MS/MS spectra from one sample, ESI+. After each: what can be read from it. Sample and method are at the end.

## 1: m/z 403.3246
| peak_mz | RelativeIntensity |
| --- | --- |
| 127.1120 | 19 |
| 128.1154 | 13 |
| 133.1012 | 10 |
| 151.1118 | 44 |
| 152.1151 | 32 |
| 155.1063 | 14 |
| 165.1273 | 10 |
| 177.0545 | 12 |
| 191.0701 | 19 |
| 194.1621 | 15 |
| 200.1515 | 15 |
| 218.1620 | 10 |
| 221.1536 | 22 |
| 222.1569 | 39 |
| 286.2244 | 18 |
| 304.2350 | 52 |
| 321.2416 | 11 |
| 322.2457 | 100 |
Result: Best ion formula, uncertain: C22H44NO5+. What was isolated is the M+1 isotope of that ion. It comes off at 5.0 min.

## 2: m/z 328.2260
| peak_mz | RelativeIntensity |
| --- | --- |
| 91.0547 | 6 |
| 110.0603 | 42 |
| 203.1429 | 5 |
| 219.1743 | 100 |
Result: Best ion formula, uncertain: C21H30NO2+. It comes off at 5.0 min.
Peaks: 91.0547: C7H7+; 110.0603: C6H8NO+; 203.1429: C14H19O+; 219.1743: C15H23O+
Ranked candidates for C21H29NO2 [M+H]+: Norelgestromin, C#CC1(O)CCC2C3CCC4=CC(=NO)CCC4C3CCC21CC 8%; 2,6-ditert-butyl-4-[(4-hydroxyanilino)methyl]phenol, CC(C)(C)c1cc(CNc2ccc(O)cc2)cc(C(C)(C)C)c1O 5%; other 87%

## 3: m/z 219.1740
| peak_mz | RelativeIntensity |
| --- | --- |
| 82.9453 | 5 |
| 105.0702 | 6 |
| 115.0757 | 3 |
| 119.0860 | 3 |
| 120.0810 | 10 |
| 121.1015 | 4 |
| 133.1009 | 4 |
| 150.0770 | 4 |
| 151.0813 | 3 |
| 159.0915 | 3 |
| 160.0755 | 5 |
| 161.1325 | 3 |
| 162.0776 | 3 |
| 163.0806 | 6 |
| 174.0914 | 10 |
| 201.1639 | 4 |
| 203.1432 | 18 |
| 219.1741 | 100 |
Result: Mass differences fit H2O to 201.1639. By mass alone: 161.1325 C12H17+, 133.1009 C10H13+, 121.1015 C9H13+, 119.0860 C9H11+, 105.0702 C8H9+. No confident formula. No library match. It comes off at 5.0 min.

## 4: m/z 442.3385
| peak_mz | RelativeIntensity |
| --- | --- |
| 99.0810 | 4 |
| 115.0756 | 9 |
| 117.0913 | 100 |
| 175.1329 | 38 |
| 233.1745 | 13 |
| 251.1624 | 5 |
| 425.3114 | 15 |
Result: [M+NH4]+ of C21H44O8, probably PPG (7), CC(O)COC(C)COC(C)COC(C)COC(C)COC(C)COC(C)CO. It comes off at 5.1 min.
Peaks: 99.0810: C6H11O+; 115.0756: C6H11O2+; 117.0913: C6H13O2+; 175.1329: C9H19O3+; 233.1745: C12H25O4+; 425.3114: C21H45O8+ loss of NH3
Ranked candidates for C21H44O8 [M+NH4]+: PPG (7), CC(O)COC(C)COC(C)COC(C)COC(C)COC(C)COC(C)CO 76%; CC(O)COCC(C)OCC(C)OCC(C)OCC(C)OCC(C)OCC(C)O 4%; other 20%

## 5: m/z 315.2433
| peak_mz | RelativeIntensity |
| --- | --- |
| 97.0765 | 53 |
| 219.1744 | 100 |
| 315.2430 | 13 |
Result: Best ion formula, uncertain: C20H31N2O+. It comes off at 5.1 min.
Peaks: 97.0765: C5H9N2+; 219.1744: C15H23O+ loss of C5H8N2; 315.2430: C20H31N2O+ (precursor)

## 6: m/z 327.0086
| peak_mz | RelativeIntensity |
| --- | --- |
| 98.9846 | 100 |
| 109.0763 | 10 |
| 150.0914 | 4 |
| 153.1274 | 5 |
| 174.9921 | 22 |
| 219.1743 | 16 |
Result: Best ion formula, uncertain: C9H19Cl3O4P+. It comes off at 5.1 min.

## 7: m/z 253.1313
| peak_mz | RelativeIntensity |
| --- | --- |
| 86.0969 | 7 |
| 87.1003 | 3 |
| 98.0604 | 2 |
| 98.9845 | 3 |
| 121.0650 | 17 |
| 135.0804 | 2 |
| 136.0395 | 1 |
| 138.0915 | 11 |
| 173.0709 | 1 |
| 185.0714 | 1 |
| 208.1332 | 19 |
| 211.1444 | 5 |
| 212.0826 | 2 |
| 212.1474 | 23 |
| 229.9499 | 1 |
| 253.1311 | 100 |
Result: By mass alone: 138.0915 C8H12NO+, 121.0650 C8H9O+, 98.0604 C5H8NO+, 86.0969 C5H12N+. Possible markers: 86.0969 (leucine or isoleucine immonium). No confident formula. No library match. It comes off at 5.2 min.

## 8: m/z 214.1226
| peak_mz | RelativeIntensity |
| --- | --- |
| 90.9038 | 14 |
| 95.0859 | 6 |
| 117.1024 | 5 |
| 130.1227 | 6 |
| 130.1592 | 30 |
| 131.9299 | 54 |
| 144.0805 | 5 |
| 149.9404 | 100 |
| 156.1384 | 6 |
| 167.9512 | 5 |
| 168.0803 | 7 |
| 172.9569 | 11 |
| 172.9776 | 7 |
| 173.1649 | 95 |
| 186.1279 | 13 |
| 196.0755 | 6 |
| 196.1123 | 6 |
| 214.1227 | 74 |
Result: Composition C14H16NO+; not identified further. This scan alone may not settle the call. Much of the strong signal is not assigned to this ion. It comes off at 5.2 min.

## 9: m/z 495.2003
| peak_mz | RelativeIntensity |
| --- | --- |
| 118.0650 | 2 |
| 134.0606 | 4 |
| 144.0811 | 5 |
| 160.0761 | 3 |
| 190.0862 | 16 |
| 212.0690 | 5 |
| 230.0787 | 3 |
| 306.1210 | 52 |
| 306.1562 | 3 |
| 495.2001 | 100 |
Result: Best ion formula, uncertain: C27H28N4NaO4+. It comes off at 5.2 min.
Peaks: 118.0650: C8H8N+; 134.0606: C8H8NO+; 144.0811: C10H10N+; 160.0761: C10H10NO+; 190.0862: C11H12NO2+; 212.0690: C11H11NNaO2+; 230.0787: C11H13NNaO3+; 306.1210: C16H17N3NaO2+; 306.1562: C17H21N3NaO+; 495.2001: C27H28N4NaO4+ (precursor)

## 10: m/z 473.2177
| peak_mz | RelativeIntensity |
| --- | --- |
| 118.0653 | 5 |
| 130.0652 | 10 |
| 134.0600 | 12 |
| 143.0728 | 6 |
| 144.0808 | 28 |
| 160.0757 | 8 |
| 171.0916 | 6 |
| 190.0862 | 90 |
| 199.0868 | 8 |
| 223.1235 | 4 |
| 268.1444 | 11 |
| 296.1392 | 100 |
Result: Ion C27H29N4O4+, likely [M+H]+ of C27H28N4O4; structure open. It comes off at 5.2 min.
Peaks: 118.0653: C8H8N+; 130.0652: C9H8N+; 134.0600: C8H8NO+; 144.0808: C10H10N+; 160.0757: C10H10NO+; 171.0916: C11H11N2+; 190.0862: C11H12NO2+; 199.0868: C12H11N2O+; 223.1235: C15H15N2+; 268.1444: C16H18N3O+; 296.1392: C17H18N3O2+

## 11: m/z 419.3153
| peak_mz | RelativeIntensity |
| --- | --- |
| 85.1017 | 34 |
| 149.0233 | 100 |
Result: Ion C26H43O4+, likely [M+H]+ of C26H42O4; structure open. Likely class: Benzene and substituted derivatives. It comes off at 5.3 min.
Peaks: 85.1017: C6H13+; 149.0233: C8H5O3+
Ranked candidates for C26H42O4 [M+H]+: Diisononyl phthalate, CC(C)CCCCCCOC(=O)c1ccccc1C(=O)OCCCCCCC(C)C 30%; Bis(3,5,5-trimethylhexyl) phthalate, CC(CCOC(=O)c1ccccc1C(=O)OCCC(C)CC(C)(C)C)CC(C)(C)C 6%; Dinonyl phthalate, CCCCCCCCCOC(=O)c1ccccc1C(=O)OCCCCCCCCC 5%; other 59%

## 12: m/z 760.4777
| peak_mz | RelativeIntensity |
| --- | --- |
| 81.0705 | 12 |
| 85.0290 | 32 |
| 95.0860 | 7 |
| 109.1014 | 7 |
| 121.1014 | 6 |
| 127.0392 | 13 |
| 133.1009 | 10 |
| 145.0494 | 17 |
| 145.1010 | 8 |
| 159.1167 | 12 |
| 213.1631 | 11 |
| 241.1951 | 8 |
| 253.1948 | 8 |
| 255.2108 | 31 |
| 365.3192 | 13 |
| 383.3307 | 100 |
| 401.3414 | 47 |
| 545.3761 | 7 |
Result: By mass alone: 159.1167 C12H15+, 145.1010 C11H13+, 133.1009 C10H13+, 127.0392 C6H7O3+, 121.1014 C9H13+, 109.1014 C8H13+, 95.0860 C7H11+, 85.0290 C4H5O2+, 81.0705 C6H9+. No confident formula. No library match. It comes off at 5.3 min.

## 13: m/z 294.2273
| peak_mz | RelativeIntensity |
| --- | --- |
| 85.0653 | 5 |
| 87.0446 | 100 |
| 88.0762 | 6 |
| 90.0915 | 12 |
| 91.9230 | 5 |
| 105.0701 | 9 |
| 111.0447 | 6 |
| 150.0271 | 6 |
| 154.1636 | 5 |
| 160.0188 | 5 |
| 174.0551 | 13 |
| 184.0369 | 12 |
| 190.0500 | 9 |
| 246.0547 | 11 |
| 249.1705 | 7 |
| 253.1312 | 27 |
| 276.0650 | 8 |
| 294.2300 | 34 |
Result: By mass alone: 90.0915 C4H12NO+, 88.0762 C4H10NO+, 87.0446 C4H7O2+. Candidate ion formulas, none certain: C14H32NO5+ (score 0.47, explains 48%). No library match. It comes off at 5.3 min.

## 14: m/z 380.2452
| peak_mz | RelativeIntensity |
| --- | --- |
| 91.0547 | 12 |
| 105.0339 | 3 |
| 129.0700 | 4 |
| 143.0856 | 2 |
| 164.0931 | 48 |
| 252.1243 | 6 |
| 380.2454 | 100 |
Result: By mass alone: 129.0700 C10H9+, 91.0547 C7H7+. Possible markers: 91.0547 (benzyl or tropylium). No confident formula. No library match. It comes off at 5.3 min.

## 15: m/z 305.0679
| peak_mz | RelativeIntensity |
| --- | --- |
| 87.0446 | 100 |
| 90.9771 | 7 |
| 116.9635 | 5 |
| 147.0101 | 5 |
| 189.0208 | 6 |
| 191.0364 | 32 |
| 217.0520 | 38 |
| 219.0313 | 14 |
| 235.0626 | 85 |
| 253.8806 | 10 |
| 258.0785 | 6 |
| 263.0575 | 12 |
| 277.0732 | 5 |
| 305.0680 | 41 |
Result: Reads as iron adduct ion (FeC11H21O6+). It comes off at 5.3 min.

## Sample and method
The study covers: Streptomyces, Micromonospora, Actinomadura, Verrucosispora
Mass spectrometer: Q Exactive
Material: bacterial culture crude extract
Method: Q Exactive, C18, positive mode
Extract: ethyl acetate
Strain: PTE-027
Medium: medium A1
Time: 7 days
Project: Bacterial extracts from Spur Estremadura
